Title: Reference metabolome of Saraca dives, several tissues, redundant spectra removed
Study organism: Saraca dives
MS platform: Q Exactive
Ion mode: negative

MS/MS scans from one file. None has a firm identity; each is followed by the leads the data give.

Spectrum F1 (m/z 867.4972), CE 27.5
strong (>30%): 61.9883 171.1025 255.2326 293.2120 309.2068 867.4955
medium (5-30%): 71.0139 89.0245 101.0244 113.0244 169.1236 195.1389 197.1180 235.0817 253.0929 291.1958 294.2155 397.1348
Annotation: By mass alone: 171.1025 C9H15O3-, 169.1236 C10H17O2-, 113.0244 C5H5O3-, 101.0244 C4H5O3-, 89.0245 C3H5O3-, 71.0139 C3H3O2-. Possible markers: 89.0245 (lactate).

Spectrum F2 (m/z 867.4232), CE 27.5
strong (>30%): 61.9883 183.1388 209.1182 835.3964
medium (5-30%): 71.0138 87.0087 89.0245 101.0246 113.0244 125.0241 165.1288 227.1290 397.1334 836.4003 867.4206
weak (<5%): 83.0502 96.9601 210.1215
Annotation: Ion formula probably C40H67O20-. (p = 0.81).
Fragment ions: 71.0138 C3H3O2- | 87.0087 C3H3O3- | 89.0245 C3H5O3- | 101.0246 C4H5O3- | 113.0244 C5H5O3- | 125.0241 C6H5O3- | 165.1288 C11H17O- | 183.1388 C11H19O2- | 209.1182 C12H17O3- | 227.1290 C12H19O4- | 835.3964 C39H63O19- (CH4O lost) | 867.4206 C40H67O20- (precursor)

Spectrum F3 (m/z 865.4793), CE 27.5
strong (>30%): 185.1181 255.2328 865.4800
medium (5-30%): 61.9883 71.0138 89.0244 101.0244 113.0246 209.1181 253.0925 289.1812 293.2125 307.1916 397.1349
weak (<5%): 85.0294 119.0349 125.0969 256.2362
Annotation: By mass alone: 125.0969 C8H13O-, 113.0246 C5H5O3-, 101.0244 C4H5O3-, 89.0244 C3H5O3-, 85.0294 C4H5O2-, 71.0138 C3H3O2-. Possible markers: 89.0244 (lactate).

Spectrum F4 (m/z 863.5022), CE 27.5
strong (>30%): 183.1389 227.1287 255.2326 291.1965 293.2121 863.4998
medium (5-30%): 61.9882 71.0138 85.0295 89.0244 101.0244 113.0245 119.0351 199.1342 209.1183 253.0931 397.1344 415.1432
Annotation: Ion formula probably C43H75O17-. (p = 0.81).
Fragment ions: 71.0138 C3H3O2- | 85.0295 C4H5O2- | 89.0244 C3H5O3- | 101.0244 C4H5O3- | 113.0245 C5H5O3- | 119.0351 C4H7O4- | 183.1389 C11H19O2- | 199.1342 C11H19O3- | 209.1183 C12H17O3- | 227.1287 C12H19O4- | 253.0931 C9H17O8- | 255.2326 C16H31O2- | 291.1965 C18H27O3- | 293.2121 C18H29O3- | 397.1344 C15H25O12- | 863.4998 C43H75O17- (precursor)

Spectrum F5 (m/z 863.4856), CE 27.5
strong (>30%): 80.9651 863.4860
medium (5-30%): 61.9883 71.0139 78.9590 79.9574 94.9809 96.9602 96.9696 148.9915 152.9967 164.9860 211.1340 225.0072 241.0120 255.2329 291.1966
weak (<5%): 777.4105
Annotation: By mass alone: 71.0139 C3H3O2-.

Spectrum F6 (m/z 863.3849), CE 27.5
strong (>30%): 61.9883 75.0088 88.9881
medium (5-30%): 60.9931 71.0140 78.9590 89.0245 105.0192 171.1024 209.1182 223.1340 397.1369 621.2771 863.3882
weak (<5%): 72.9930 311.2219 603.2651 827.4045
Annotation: By mass alone: 105.0192 C3H5O4-, 89.0245 C3H5O3-, 75.0088 C2H3O3-, 71.0140 C3H3O2-.

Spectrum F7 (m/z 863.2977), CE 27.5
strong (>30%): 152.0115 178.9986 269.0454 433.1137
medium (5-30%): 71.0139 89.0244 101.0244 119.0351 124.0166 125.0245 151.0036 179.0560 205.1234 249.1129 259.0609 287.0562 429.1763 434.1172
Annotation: By mass alone: 125.0245 C6H5O3-, 119.0351 C4H7O4-, 101.0244 C4H5O3-, 89.0244 C3H5O3-, 71.0139 C3H3O2-.

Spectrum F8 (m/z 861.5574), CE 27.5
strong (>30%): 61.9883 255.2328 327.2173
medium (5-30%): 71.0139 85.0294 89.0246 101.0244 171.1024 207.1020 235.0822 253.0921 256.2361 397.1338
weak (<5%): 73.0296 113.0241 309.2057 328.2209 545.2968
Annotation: By mass alone: 101.0244 C4H5O3-, 89.0246 C3H5O3-, 85.0294 C4H5O2-, 71.0139 C3H3O2-.

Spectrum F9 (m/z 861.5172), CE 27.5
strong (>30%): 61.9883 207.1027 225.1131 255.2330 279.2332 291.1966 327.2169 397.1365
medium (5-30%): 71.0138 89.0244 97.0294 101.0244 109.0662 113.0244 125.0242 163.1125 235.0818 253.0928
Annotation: By mass alone: 125.0242 C6H5O3-, 113.0244 C5H5O3-, 109.0662 C7H9O-, 101.0244 C4H5O3-, 97.0294 C5H5O2-, 89.0244 C3H5O3-, 71.0138 C3H3O2-. Possible markers: 113.0244 (hexuronic acid or hexose fragment), 89.0244 (lactate).

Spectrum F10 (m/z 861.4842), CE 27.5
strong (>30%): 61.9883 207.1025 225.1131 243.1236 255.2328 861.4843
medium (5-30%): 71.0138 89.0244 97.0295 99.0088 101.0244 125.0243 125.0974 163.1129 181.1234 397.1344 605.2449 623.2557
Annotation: Ion formula probably C43H73O17-. (p = 0.77).
Fragment ions: 71.0138 C3H3O2- | 89.0244 C3H5O3- | 97.0295 C5H5O2- | 99.0088 C4H3O3- | 101.0244 C4H5O3- | 125.0243 C6H5O3- | 125.0974 C8H13O- | 163.1129 C11H15O- | 181.1234 C11H17O2- | 207.1025 C12H15O3- | 225.1131 C12H17O4- | 243.1236 C12H19O5- | 255.2328 C16H31O2- | 397.1344 C15H25O12- | 605.2449 C27H41O15- | 623.2557 C27H43O16- | 861.4843 C43H73O17- (precursor)

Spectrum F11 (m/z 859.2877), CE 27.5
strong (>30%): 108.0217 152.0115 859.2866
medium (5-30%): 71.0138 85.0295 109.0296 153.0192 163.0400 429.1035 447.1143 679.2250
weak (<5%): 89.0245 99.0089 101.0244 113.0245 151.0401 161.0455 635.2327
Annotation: Likely formula C38H52O22 ([M-H]-, ion C38H51O22-). (p = 0.87).
Fragment ions: 71.0138 C3H3O2- | 85.0295 C4H5O2- | 101.0244 C4H5O3- | 108.0217 C6H4O2-• | 109.0296 C6H5O2- | 152.0115 C7H4O4-• | 153.0192 C7H5O4- | 163.0400 C9H7O3- | 429.1035 C18H21O12- | 447.1143 C18H23O13- | 679.2250 C32H39O16- | 859.2866 C38H51O22- (precursor)

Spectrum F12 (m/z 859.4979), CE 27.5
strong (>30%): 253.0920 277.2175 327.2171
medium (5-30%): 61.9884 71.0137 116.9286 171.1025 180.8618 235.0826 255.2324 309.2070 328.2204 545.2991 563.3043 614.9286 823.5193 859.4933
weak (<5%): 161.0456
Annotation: By mass alone: 171.1025 C9H15O3-, 71.0137 C3H3O2-.

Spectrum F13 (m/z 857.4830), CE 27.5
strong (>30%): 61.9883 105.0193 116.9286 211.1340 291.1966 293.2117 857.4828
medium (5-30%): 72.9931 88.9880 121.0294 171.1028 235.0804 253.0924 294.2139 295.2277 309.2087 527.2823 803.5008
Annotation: By mass alone: 171.1028 C9H15O3-, 105.0193 C3H5O4-, 72.9931 C2HO3-.

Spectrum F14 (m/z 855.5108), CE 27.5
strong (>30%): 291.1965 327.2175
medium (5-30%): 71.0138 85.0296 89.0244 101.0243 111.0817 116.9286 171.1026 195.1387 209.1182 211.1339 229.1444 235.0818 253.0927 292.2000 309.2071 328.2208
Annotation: By mass alone: 171.1026 C9H15O3-, 111.0817 C7H11O-, 101.0243 C4H5O3-, 89.0244 C3H5O3-, 85.0296 C4H5O2-, 71.0138 C3H3O2-.

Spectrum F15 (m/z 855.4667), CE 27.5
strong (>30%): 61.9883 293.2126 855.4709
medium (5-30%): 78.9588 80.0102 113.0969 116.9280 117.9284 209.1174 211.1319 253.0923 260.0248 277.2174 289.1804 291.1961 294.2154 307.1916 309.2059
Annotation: By mass alone: 113.0969 C7H13O-.

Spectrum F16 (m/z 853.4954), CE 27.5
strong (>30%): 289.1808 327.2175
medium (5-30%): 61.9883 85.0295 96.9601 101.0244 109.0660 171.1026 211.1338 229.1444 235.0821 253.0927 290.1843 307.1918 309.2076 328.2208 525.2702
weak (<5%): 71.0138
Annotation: Ion formula probably C45H73O15-. (p = 0.81).
Fragment ions: 71.0138 C3H3O2- | 85.0295 C4H5O2- | 101.0244 C4H5O3- | 109.0660 C7H9O- | 171.1026 C9H15O3- | 211.1338 C12H19O3- | 229.1444 C12H21O4- | 235.0821 C9H15O7- | 253.0927 C9H17O8- | 289.1808 C18H25O3- | 307.1918 C18H27O4- | 309.2076 C18H29O4- | 327.2175 C18H31O5- | 525.2702 C27H41O10-

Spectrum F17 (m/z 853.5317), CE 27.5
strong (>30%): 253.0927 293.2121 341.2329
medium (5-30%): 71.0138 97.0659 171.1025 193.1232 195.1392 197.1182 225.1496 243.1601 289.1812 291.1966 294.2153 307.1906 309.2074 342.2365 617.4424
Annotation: By mass alone: 171.1025 C9H15O3-, 97.0659 C6H9O-, 71.0138 C3H3O2-.

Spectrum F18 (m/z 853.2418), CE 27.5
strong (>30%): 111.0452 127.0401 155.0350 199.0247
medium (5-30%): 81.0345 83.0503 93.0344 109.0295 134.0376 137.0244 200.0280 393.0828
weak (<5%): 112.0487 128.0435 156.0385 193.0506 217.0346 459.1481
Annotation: By mass alone: 155.0350 C7H7O4-, 127.0401 C6H7O3-, 111.0452 C6H7O2-, 109.0295 C6H5O2-, 93.0344 C6H5O-, 83.0503 C5H7O-, 81.0345 C5H5O-.

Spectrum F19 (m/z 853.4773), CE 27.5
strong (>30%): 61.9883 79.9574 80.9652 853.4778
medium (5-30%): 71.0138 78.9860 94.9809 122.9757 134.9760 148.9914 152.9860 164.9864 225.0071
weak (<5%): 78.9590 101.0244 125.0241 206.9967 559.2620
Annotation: Ion formula probably C45H73O13S-. (p = 0.64).
Fragment ions: 71.0138 C3H3O2- | 78.9860 CH3O2S- | 80.9652 HO3S- | 94.9809 CH3O3S- | 122.9757 C2H3O4S- | 125.0241 C6H5O3- | 134.9760 C3H3O4S- | 148.9914 C4H5O4S- | 152.9860 C3H5O5S- | 164.9864 C4H5O5S- | 206.9967 C6H7O6S- | 225.0071 C6H9O7S- | 853.4778 C45H73O13S- (precursor)

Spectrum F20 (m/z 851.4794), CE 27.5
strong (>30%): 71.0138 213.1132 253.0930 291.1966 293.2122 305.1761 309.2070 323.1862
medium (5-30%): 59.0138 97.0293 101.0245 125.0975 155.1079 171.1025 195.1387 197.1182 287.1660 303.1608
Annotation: By mass alone: 171.1025 C9H15O3-, 155.1079 C9H15O2-, 125.0975 C8H13O-, 101.0245 C4H5O3-, 97.0293 C5H5O2-, 71.0138 C3H3O2-, 59.0138 C2H3O2-.

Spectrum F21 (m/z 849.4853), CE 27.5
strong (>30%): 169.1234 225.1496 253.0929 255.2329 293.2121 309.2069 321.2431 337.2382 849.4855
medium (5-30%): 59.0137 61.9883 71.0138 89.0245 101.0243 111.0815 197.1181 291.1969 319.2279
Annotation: Ion formula probably C42H73O17-. (p = 0.57).
Fragment ions: 59.0137 C2H3O2- | 71.0138 C3H3O2- | 89.0245 C3H5O3- | 101.0243 C4H5O3- | 111.0815 C7H11O- | 169.1234 C10H17O2- | 197.1181 C11H17O3- | 225.1496 C13H21O3- | 253.0929 C9H17O8- | 255.2329 C16H31O2- | 291.1969 C18H27O3- | 293.2121 C18H29O3- | 309.2069 C18H29O4- | 319.2279 C20H31O3- | 321.2431 C20H33O3- | 337.2382 C20H33O4- | 849.4855 C42H73O17- (precursor)

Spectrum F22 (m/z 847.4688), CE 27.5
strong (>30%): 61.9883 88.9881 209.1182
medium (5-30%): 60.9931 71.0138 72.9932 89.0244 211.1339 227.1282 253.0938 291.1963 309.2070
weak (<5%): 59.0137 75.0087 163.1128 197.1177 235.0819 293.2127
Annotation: Ion formula probably C42H71O17-. (p = 0.76).
Fragment ions: 60.9931 CHO3- | 71.0138 C3H3O2- | 72.9932 C2HO3- | 88.9881 C2HO4- | 89.0244 C3H5O3- | 197.1177 C11H17O3- | 209.1182 C12H17O3- | 211.1339 C12H19O3- | 227.1282 C12H19O4- | 253.0938 C9H17O8- | 291.1963 C18H27O3- | 309.2070 C18H29O4-

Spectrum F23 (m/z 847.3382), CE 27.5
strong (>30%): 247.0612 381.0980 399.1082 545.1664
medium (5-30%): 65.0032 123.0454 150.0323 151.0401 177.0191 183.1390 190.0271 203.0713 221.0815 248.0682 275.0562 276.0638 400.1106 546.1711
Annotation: By mass alone: 123.0454 C7H7O2-.

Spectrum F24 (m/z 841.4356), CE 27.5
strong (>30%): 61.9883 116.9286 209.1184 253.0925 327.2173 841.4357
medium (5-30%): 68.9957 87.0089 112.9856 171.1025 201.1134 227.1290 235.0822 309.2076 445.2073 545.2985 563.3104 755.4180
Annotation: By mass alone: 87.0089 C3H3O3-.

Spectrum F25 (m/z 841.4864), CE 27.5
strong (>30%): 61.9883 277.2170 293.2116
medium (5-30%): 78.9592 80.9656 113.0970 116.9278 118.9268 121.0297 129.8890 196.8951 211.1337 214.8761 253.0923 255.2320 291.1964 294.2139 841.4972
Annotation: Ion formula probably C44H74O13P-.
